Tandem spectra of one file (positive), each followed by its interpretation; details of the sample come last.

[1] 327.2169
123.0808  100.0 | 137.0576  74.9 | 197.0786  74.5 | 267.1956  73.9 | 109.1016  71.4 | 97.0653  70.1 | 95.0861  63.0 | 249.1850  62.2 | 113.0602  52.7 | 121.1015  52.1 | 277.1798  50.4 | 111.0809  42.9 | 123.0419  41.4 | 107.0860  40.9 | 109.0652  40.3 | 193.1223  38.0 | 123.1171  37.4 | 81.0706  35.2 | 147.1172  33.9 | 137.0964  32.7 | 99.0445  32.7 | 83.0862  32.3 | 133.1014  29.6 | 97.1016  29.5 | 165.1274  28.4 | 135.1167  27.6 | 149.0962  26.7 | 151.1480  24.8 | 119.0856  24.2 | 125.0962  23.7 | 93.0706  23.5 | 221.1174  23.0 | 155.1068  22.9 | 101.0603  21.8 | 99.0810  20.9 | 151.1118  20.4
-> Best ion formula, uncertain: C18H31O5+. Confidence 0.82. Observed at 6.0 min.
Chance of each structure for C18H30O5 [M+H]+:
  Antibiotic A 121, C=CC(C)(C)C1(C)OC=CC1(C)CC(=O)C(O)C(OC)C(C)O (29%)
  COC1C=CC(C)(O)CCC(=O)OC(C)C(C)C(O)CC=C1C (4%)
  other (67%)

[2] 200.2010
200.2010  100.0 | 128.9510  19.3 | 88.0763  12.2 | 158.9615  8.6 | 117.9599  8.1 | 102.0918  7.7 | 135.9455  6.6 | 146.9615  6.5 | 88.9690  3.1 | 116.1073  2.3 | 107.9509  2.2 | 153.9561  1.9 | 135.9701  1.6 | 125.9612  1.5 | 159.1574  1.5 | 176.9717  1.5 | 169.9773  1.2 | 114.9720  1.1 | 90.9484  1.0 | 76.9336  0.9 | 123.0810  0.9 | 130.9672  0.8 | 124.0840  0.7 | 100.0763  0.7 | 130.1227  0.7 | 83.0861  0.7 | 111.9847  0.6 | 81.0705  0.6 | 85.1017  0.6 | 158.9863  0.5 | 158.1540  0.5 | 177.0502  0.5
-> Likely formula C12H25NO ([M+H]+, ion C12H26NO+). Observed at 6.0 min.

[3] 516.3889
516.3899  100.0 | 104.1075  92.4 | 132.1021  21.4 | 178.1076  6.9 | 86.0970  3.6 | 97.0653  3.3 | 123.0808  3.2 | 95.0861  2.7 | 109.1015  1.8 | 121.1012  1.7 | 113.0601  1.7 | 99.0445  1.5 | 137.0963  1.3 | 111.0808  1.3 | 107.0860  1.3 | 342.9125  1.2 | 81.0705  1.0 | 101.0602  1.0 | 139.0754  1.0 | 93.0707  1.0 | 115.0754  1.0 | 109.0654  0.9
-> [M+H]+ of C28H53NO7; a weak lead is LDGCC 18:1, CCCCCCCCC=CCCCCCCCC(=O)OCC(O)COC(OCC[N+](C)(C)C)C(=O)[O-] or something close to it. Confidence 0.62. Observed at 6.1 min.
Chance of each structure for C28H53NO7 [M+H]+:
  LDGCC 18:1, CCCCCCCCC=CCCCCCCCC(=O)OCC(O)COC(OCC[N+](C)(C)C)C(=O)[O-] (62%)
  other (38%)

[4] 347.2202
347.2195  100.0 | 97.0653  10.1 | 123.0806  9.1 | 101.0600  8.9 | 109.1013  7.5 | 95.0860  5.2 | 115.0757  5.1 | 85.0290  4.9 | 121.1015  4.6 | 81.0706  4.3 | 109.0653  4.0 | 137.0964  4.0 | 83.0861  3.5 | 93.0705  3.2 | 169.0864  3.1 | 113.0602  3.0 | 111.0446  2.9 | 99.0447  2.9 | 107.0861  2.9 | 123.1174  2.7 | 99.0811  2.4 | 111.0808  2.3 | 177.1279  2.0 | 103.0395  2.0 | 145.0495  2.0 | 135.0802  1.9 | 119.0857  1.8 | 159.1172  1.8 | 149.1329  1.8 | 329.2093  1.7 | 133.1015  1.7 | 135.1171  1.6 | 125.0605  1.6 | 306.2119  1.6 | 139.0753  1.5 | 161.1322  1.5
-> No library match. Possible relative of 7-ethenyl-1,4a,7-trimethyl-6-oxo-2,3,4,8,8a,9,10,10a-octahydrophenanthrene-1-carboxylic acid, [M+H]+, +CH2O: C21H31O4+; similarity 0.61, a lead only. Tentative formulas, best first: C19H32NaO4+ (100% of fragment height). Fragments with one fitting formula: 109.1013 C8H13+, 101.0600 C5H9O2+, 97.0653 C6H9O+. Observed at 6.1 min.

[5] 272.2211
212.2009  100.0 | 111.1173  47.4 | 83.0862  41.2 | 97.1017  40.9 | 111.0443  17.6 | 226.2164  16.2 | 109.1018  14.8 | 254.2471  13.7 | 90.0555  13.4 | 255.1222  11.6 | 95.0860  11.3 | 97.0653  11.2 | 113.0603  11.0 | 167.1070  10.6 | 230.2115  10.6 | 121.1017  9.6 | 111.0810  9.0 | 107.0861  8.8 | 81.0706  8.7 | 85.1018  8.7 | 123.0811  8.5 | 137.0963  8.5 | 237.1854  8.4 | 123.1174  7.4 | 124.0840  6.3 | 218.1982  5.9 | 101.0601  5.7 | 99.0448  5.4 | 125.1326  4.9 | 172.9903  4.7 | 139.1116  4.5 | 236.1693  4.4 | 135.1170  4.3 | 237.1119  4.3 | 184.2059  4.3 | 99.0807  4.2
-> Likely formula C15H29NO3 ([M+H]+, ion C15H30NO3+). Confidence 0.85. Observed at 6.1 min.
Chance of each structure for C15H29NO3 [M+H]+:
  N-Dodecanoyl-N-methylglycine, CCCCCCCCCCCC(=O)N(C)CC(=O)O (12%)
  2-acetamidotridecanoic acid, CCCCCCCCCCCC(NC(C)=O)C(=O)O (5%)
  [(2R,3S)-2-formamidododecan-3-yl] acetate, CCCCCCCCCC(OC(C)=O)C(C)NC=O (3%)
  other (80%)

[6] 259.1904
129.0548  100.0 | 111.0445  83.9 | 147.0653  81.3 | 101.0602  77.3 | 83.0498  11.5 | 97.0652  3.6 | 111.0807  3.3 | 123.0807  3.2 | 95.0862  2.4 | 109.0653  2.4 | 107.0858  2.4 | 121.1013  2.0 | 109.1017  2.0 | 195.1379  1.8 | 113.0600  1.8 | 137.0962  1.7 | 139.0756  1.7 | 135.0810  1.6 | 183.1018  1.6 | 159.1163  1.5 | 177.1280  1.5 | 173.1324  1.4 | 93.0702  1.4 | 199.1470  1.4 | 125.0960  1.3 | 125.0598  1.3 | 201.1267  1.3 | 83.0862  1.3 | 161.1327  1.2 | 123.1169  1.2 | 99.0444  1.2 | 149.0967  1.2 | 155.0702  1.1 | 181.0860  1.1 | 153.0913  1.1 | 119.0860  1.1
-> [M+H]+ of C14H26O4; probably Mono(2-ethylhexyl) adipate, CCCCC(CC)COC(=O)CCCCC(=O)O or a near isomer. Class: Fatty Acyls. Confidence 0.80. Observed at 6.1 min.
Chance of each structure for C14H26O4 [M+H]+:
  Mono(2-ethylhexyl) adipate, CCCCC(CC)COC(=O)CCCCC(=O)O (39%)
  Diisobutyl adipate, CC(C)COC(=O)CCCCC(=O)OCC(C)C (4%)
  other (57%)

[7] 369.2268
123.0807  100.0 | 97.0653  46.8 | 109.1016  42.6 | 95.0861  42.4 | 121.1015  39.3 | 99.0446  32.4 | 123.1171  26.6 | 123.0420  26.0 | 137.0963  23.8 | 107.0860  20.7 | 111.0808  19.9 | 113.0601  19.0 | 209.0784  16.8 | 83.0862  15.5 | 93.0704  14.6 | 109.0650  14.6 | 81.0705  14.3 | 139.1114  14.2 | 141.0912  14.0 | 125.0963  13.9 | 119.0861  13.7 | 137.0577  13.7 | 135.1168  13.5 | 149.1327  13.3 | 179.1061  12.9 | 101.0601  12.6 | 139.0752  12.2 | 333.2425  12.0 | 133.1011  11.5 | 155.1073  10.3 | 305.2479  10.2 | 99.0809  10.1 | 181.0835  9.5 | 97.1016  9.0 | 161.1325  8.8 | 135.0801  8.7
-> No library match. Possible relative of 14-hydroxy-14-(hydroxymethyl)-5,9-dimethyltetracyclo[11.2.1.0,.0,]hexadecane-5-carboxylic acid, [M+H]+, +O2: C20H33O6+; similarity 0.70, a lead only. Tentative formulas, best first: C20H33O6+ (87% of fragment height). Fragments with one fitting formula: 109.1016 C8H13+, 97.0653 C6H9O+, 95.0861 C7H11+. Observed at 6.1 min.

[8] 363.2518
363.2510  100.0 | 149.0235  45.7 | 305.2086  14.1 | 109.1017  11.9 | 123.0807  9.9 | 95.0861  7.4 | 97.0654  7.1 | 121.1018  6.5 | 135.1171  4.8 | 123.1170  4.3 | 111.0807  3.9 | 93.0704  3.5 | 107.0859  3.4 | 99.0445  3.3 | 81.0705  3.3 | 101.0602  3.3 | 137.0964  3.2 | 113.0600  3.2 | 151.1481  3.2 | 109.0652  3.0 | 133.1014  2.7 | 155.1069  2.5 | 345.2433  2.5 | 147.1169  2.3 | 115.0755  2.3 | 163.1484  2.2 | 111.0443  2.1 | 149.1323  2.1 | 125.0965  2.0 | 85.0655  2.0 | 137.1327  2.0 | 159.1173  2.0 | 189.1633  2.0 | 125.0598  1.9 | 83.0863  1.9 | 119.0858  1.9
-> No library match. Formula: undetermined. Fragments with one fitting formula: 109.1017 C8H13+, 97.0654 C6H9O+, 95.0861 C7H11+. Observed at 6.2 min.

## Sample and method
Mass spectrometer: Q Exactive
Run type: blank
Method: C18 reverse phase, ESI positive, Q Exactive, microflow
Project: 09182020 Mouse diet study microflow
